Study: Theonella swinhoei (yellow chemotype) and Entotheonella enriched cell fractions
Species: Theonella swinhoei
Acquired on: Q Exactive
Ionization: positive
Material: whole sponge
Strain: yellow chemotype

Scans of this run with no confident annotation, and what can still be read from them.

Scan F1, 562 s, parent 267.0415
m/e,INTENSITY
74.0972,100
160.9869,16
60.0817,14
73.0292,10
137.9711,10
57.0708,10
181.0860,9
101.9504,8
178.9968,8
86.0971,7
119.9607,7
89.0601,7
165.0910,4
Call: Fragments with one fitting formula: 73.0292 C3H5O2+. No formula scored well. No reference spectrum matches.

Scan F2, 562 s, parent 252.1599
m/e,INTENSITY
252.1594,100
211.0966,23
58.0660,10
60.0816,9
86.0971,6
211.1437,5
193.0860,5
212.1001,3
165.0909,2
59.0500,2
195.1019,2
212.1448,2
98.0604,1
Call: Ion formula probably C14H22NO3+.

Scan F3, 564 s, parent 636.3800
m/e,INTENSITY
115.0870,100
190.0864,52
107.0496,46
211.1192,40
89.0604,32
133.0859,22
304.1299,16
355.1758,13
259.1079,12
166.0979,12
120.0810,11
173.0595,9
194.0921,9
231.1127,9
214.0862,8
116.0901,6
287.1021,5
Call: Fragments with one fitting formula: 166.0979 C8H12N3O+, 120.0810 C8H10N+, 115.0870 C5H11N2O+, 107.0496 C7H7O+, 89.0604 C4H9O2+. Possible markers: 89.0604 (polyethylene glycol unit). No formula scored well. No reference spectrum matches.

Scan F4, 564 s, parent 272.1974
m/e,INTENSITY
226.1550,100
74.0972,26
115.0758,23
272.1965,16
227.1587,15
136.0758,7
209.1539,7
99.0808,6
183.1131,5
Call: Precursor loses C2H6O to 226.1550. Fragments with one fitting formula: 115.0758 C6H11O2+, 99.0808 C6H11O+, 74.0972 C4H12N+. Tentative formulas, best first: C13H26N3O3+, score 0.47. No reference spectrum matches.

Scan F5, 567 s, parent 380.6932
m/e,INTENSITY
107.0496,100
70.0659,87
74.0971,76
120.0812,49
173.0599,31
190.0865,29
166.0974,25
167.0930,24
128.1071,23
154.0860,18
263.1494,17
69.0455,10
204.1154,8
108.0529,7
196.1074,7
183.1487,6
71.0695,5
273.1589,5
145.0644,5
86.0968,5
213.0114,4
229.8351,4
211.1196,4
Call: Fragments with one fitting formula: 166.0974 C8H12N3O+, 120.0812 C8H10N+, 107.0496 C7H7O+, 74.0971 C4H12N+, 70.0659 C4H8N+, 69.0455 C3H5N2+. Possible markers: 120.0812 (phenylalanine immonium), 70.0659 (proline immonium). No formula scored well. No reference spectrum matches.

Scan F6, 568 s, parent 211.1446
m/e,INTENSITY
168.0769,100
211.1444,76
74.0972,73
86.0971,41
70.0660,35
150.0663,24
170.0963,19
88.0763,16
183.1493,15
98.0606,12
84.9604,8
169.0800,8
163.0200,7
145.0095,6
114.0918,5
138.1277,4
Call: Ion C11H19N2O2+, likely [M+H]+ of C11H18N2O2; structure open.
Peaks:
- 70.0660 C4H8N+ (loss of C7H11NO2)
- 74.0972 C4H12N+ (loss of C7H7NO2)
- 86.0971 C5H12N+ (loss of C6H7NO2)
- 88.0763 C4H10NO+ (loss of C7H9NO)
- 98.0606 C5H8NO+ (loss of C6H11NO)
- 114.0918 C6H12NO+ (loss of C5H7NO)
- 138.1277 C9H16N+ (loss of C2H3NO2)
- 183.1493 C10H19N2O+ (loss of CO)
- 211.1444 C11H19N2O2+ (precursor)

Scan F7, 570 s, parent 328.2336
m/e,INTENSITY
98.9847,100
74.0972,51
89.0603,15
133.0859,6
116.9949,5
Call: Ion formula probably C14H34NO7+. Some main peaks are unassigned, so the spectrum may be mixed.

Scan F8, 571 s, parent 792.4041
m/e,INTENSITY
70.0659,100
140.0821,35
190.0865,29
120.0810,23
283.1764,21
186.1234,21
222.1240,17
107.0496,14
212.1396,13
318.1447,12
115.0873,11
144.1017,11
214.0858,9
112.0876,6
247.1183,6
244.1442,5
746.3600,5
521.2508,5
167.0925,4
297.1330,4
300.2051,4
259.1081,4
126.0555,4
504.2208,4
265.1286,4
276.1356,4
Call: Fragments with one fitting formula: 140.0821 C6H10N3O+, 120.0810 C8H10N+, 115.0873 C5H11N2O+, 112.0876 C5H10N3+, 107.0496 C7H7O+, 70.0659 C4H8N+. Possible markers: 120.0810 (phenylalanine immonium), 70.0659 (proline immonium). No formula scored well. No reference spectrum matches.

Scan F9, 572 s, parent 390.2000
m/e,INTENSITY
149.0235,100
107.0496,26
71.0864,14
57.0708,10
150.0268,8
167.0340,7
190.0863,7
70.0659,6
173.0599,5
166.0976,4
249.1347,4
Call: Fragments with one fitting formula: 107.0496 C7H7O+, 71.0864 C5H11+, 70.0659 C4H8N+. No formula scored well. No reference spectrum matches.

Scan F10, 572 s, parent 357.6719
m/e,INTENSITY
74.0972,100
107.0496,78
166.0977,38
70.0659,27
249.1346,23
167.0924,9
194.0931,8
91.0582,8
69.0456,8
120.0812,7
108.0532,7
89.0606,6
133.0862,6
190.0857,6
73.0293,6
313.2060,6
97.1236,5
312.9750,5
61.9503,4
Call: Fragments with one fitting formula: 133.0862 C6H13O3+, 120.0812 C8H10N+, 107.0496 C7H7O+, 89.0606 C4H9O2+, 74.0972 C4H12N+, 73.0293 C3H5O2+, 70.0659 C4H8N+, 69.0456 C3H5N2+. Possible markers: 70.0659 (proline immonium). No formula scored well. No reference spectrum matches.

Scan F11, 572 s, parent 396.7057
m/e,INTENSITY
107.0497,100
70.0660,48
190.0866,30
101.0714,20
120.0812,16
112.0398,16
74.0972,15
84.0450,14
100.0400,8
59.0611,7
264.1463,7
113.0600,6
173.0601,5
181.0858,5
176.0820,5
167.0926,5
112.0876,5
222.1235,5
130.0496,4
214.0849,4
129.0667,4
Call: Fragments with one fitting formula: 120.0812 C8H10N+, 113.0600 C6H9O2+, 112.0398 C5H6NO2+, 107.0497 C7H7O+, 101.0714 C4H9N2O+, 100.0400 C4H6NO2+, 84.0450 C4H6NO+, 74.0972 C4H12N+, 70.0660 C4H8N+, 59.0611 C2H7N2+. Possible markers: 120.0812 (phenylalanine immonium), 70.0660 (proline immonium). No formula scored well. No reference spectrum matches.

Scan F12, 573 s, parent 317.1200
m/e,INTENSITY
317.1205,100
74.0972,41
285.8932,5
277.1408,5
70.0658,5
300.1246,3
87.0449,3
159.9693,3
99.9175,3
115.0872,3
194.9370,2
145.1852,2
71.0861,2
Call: Fragments with one fitting formula: 115.0872 C5H11N2O+, 87.0449 C4H7O2+, 74.0972 C4H12N+, 71.0861 C5H11+, 70.0658 C4H8N+. No formula scored well. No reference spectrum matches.

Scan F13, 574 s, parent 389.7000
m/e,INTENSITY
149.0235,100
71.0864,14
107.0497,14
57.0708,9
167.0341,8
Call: Fragments with one fitting formula: 107.0497 C7H7O+, 71.0864 C5H11+. No formula scored well. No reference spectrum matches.

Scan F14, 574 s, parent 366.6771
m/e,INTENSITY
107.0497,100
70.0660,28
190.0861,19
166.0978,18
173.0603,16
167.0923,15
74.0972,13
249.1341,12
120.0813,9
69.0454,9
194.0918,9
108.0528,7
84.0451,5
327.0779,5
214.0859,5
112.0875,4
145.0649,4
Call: Fragments with one fitting formula: 166.0978 C8H12N3O+, 120.0813 C8H10N+, 107.0497 C7H7O+, 84.0451 C4H6NO+, 74.0972 C4H12N+, 70.0660 C4H8N+, 69.0454 C3H5N2+. Possible markers: 70.0660 (proline immonium). No formula scored well. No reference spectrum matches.

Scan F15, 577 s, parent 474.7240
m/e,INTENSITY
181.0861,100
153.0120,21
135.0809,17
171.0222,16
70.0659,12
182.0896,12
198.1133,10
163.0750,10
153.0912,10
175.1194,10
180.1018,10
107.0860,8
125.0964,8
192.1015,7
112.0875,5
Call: Fragments with one fitting formula: 135.0809 C9H11O+, 125.0964 C8H13O+, 112.0875 C5H10N3+, 107.0860 C8H11+, 70.0659 C4H8N+. No formula scored well. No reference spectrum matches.

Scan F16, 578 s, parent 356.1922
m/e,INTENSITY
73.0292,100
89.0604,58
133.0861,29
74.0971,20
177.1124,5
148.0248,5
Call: Ion C14H30NO9+, likely [M+NH4]+ of C14H26O9; structure open.
Peaks:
- 73.0292 C3H5O2+
- 89.0604 C4H9O2+
- 133.0861 C6H13O3+
- 177.1124 C8H17O4+ (loss of C6H13NO5)
Candidates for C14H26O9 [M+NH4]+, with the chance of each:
- 0.34 O=C(O)CCOCCOCCOCCOCCOCCC(=O)O
- 0.06 O=COCCOCCOCCOCCOCCOCCOC=O (in silico)
- 0.60 not listed
